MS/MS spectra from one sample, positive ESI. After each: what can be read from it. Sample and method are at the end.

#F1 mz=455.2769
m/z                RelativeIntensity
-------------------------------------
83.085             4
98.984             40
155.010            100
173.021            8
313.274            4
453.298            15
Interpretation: C21H44O8P+; most likely C21H43O8P as [M+H]+. No structure assigned. Likely class: Glycerophospholipids. Observed at 7.0 min.
Fragment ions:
98.984 = H4O4P+
155.010 = C3H8O5P+
173.021 = C3H10O6P+

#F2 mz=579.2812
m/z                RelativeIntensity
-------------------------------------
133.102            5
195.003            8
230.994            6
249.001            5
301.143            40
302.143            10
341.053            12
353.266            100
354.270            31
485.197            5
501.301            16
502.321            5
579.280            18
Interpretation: A weak lead: SQMG 16:0, C25H48O11S, [M+Na]+. This scan alone may not settle the call. Observed at 7.1 min.
Fragment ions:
230.994 = C6H8NaO6S+
301.143 = C18H21O4+
341.053 = C11H17O10S+
353.266 = C19H38NaO4+
579.280 = C25H48NaO11S+ precursor

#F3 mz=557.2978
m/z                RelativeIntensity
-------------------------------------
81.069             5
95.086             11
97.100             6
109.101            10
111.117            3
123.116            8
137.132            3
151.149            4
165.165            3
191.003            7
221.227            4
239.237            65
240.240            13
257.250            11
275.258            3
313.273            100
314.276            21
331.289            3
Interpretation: A weak lead: SQMG 16:0, C25H48O11S, [M+H]+. Observed at 7.1 min.
Fragment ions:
81.069 = C6H9+
95.086 = C7H11+
97.100 = C7H13+
109.101 = C8H13+
123.116 = C9H15+
191.003 = C2H7O10+
239.237 = C16H31O+
313.273 = C19H37O3+

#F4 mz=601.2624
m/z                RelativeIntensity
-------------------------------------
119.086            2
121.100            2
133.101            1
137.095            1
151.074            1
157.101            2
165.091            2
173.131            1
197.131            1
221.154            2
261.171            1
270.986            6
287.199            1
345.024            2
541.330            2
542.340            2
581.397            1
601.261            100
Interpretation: Best ion formula, uncertain: C30H42NaO11+. Observed at 7.1 min.
Fragment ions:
119.086 = C9H11+
133.101 = C10H13+
137.095 = C7H14NaO+
151.074 = C7H12NaO2+
157.101 = C12H13+
165.091 = C10H13O2+
221.154 = C14H21O2+
261.171 = C13H25O5+
287.199 = C17H28NaO2+
601.261 = C30H42NaO11+ precursor

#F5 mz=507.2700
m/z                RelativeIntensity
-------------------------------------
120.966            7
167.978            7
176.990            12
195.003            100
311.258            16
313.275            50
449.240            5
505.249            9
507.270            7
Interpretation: Likely the lipid LPG 16:0 (C22H45O9P, [M+Na]+). Observed at 7.2 min.
Fragment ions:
195.003 = C3H9NaO6P+
311.258 = C19H35O3+
507.270 = C22H45NaO9P+ precursor

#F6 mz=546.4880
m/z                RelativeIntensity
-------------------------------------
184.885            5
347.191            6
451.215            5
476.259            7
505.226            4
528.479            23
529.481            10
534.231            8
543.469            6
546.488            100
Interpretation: Best ion formula, uncertain: C35H64NO3+. Observed at 7.9 min.

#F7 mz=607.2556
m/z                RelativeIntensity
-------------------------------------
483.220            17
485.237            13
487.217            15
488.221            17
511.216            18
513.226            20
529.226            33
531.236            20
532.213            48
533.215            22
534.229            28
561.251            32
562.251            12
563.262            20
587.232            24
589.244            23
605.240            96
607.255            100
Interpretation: C35H35N4O6+; most likely C35H34N4O6 as [M+H]+. No structure assigned. Observed at 7.9 min.

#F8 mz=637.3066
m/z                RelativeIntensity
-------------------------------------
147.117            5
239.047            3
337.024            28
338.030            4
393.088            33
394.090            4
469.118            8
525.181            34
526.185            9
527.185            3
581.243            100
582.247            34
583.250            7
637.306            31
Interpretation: Best ion formula, uncertain: C33H51O8P2+. Observed at 8.5 min.
Fragment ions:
147.117 = C11H15+
337.024 = C11H15O8P2+
393.088 = C15H23O8P2+
469.118 = C21H27O8P2+
525.181 = C25H35O8P2+
581.243 = C29H43O8P2+ (C4H8 lost)
637.306 = C33H51O8P2+ precursor
Possible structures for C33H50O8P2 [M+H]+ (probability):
CC(C)(C)c1ccc(OP2(=O)OCC3(CO2)COP(=O)(Oc2ccc(C(C)(C)C)cc2C(C)(C)C)OC3)c(C(C)(C)C)c1 (0.47)
none of these (0.53)

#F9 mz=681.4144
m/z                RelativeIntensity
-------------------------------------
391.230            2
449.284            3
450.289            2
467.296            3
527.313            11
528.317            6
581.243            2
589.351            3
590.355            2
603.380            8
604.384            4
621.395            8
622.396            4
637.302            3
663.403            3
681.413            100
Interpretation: Likely Fucoxanthin, CC(=O)OC1CC(C)(C)C(=C=CC(C)=CC=CC(C)=CC=CC=C(C)C=CC=C(C)C(=O)CC23OC2(C)CC(O)CC3(C)C)C(C)(O)C1 (C42H58O6, [M+Na]+). Likely class: Prenol lipids. Observed at 8.6 min.
Fragment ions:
449.284 = C33H37O+
450.289 = C31H39NaO+•
467.296 = C33H39O2+
527.313 = C33H44NaO4+
603.380 = C40H52NaO3+ (C2H6O3 lost)
621.395 = C42H53O4+ (H5NaO2 lost)
663.403 = C42H56NaO5+ (H2O lost)
681.413 = C42H58NaO6+ precursor
Possible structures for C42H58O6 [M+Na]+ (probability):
Fucoxanthin, CC(=O)OC1CC(C)(C)C(=C=CC(C)=CC=CC(C)=CC=CC=C(C)C=CC=C(C)C(=O)CC23OC2(C)CC(O)CC3(C)C)C(C)(O)C1 (0.79)
CC(=O)OC1CC(C)(C)C2(C=CC(C)=CC=CC(C)=CC=CC=C(C)C=CC=C(C)C(=O)CC34OC3(C)CC(O)CC4(C)C)OC2(C)C1 (0.03)
none of these (0.18)

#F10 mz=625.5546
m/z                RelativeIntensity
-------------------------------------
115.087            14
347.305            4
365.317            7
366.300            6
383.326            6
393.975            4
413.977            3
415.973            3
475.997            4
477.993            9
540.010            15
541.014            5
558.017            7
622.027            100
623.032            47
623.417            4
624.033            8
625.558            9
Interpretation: Ion formula C37H73N2O5+; adduct and structure open. Much of the strong signal is not assigned to this ion. Observed at 8.6 min.

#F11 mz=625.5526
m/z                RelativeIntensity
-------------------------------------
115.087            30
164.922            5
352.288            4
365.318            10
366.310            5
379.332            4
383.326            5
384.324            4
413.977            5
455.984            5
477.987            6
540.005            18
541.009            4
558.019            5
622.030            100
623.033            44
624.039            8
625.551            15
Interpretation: Ion formula C37H73N2O5+; adduct and structure open. Much of the strong signal is not assigned to this ion. Observed at 8.6 min.

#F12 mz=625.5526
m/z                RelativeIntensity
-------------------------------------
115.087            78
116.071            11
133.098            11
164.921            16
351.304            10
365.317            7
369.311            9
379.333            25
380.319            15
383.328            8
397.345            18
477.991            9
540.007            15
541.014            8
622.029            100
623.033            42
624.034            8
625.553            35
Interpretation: By mass alone: 133.098 C5H13N2O2+, 116.071 C5H10NO2+, 115.087 C5H11N2O+. Observed at 8.7 min.

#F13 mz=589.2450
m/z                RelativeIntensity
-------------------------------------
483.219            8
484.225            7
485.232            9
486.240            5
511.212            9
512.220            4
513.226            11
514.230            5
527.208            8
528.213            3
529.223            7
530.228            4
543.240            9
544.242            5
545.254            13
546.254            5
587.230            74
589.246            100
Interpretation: Best ion formula, uncertain: C35H33N4O5+. Observed at 8.8 min.

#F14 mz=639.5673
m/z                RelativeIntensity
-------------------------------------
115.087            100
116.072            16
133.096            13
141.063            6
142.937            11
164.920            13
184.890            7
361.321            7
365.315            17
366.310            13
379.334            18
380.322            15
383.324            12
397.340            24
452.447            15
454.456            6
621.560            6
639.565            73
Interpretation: Ion formula C38H75N2O5+; adduct and structure open. This scan alone may not settle the call. Observed at 8.9 min.

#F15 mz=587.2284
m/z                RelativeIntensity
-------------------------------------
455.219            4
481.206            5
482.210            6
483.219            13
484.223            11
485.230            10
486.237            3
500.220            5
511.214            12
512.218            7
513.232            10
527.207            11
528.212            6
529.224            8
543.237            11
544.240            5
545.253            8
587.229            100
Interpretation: Losses from the precursor: CO2 to 543.237, C2H4O2 to 527.207. Observed at 8.9 min.

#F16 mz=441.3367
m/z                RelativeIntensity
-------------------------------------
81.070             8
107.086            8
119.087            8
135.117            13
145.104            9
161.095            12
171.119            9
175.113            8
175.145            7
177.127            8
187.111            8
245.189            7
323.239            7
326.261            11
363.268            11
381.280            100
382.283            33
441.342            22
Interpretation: Best ion formula, uncertain: C29H45O3+. Observed at 9.0 min.
Fragment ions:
81.070 = C6H9+
107.086 = C8H11+
135.117 = C10H15+
161.095 = C11H13O+
177.127 = C12H17O+
326.261 = C23H34O+•
363.268 = C26H35O+ (C3H10O2 lost)
381.280 = C26H37O2+ (C3H8O lost)

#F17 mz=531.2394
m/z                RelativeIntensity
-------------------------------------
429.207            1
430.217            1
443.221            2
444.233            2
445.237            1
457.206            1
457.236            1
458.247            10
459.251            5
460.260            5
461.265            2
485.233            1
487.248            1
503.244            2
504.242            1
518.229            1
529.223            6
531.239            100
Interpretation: Best ion formula, uncertain: C33H31N4O3+. Observed at 9.2 min.

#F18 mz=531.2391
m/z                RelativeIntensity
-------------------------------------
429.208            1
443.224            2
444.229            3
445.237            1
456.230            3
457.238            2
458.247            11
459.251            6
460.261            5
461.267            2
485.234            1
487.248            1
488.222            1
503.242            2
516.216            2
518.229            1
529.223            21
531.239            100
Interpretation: Best ion formula, uncertain: C33H31N4O3+. Observed at 9.3 min.

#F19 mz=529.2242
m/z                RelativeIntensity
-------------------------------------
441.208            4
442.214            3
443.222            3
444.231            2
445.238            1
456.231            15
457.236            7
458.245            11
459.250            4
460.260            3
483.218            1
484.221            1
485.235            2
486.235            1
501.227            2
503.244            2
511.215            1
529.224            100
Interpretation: Losses from the precursor: CO2 to 485.235, C3H2O3 to 443.222. Observed at 9.3 min.

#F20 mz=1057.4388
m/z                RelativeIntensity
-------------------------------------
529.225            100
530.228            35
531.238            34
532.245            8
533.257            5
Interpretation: Best ion formula, uncertain: C66H57N8O6+. This ion alone may not settle the call. Much of the strong signal is not assigned to this ion. Observed at 9.4 min.

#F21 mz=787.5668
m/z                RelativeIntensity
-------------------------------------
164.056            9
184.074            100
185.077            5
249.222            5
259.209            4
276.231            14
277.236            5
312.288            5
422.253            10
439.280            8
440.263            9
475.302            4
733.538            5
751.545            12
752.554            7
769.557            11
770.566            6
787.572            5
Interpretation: Losses from the precursor: H2O to 769.557, 2 H2O to 751.545. By mass alone: 164.056 C6H6N5O+. Observed at 9.4 min.

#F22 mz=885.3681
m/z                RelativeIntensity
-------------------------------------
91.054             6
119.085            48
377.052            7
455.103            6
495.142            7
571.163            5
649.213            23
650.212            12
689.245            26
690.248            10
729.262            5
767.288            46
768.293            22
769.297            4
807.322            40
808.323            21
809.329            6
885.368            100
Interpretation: [M+H]+ of C53H58O8P2; best candidate, uncertain: CC(C)(c1ccccc1)c1ccc(OP2(=O)OCC3(CO2)COP(=O)(Oc2ccc(C(C)(C)c4ccccc4)cc2C(C)(C)c2ccccc2)OC3)c(C(C)(C)c2ccccc2)c1. Observed at 9.5 min.
Fragment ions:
91.054 = C7H7+
119.085 = C9H11+
650.212 = C42H36O3P2+•
767.288 = C44H49O8P2+
807.322 = C47H53O8P2+ (C6H6 lost)
885.368 = C53H59O8P2+ precursor
Possible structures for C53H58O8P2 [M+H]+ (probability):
CC(C)(c1ccccc1)c1ccc(OP2(=O)OCC3(CO2)COP(=O)(Oc2ccc(C(C)(C)c4ccccc4)cc2C(C)(C)c2ccccc2)OC3)c(C(C)(C)c2ccccc2)c1 (0.55)
none of these (0.45)

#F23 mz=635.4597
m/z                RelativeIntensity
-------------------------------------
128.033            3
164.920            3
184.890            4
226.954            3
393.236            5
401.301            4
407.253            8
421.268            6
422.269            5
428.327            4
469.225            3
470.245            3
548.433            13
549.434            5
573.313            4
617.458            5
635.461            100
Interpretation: Ion formula C34H64N2NaO7+; adduct and structure open. Observed at 9.8 min.

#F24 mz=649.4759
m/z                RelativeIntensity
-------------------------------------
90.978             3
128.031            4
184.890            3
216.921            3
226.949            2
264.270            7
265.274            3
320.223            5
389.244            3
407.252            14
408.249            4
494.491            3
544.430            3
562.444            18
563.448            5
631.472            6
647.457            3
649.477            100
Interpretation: Ion formula C35H66N2NaO7+; adduct and structure open. This scan alone may not settle the call. Observed at 9.9 min.

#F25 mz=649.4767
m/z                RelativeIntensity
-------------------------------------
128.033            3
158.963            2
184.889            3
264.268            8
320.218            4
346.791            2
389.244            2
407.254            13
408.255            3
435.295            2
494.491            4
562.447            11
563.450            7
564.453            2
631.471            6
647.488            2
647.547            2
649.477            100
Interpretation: Ion formula C35H66N2NaO7+; adduct and structure open. This scan alone may not settle the call. Observed at 10.0 min.

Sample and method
Organism: Kyphosus
Acquired on: maXis
Study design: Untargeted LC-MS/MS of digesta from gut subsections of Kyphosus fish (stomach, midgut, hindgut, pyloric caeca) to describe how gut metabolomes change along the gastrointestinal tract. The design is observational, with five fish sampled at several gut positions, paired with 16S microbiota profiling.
This injection: method: polar C18, ESI positive, DDA, maXis HD; extract: 50% MeOH/H2O; material: gut digesta; gut section: hindgut
Dataset: Fishgut Samples from Kona June 2019
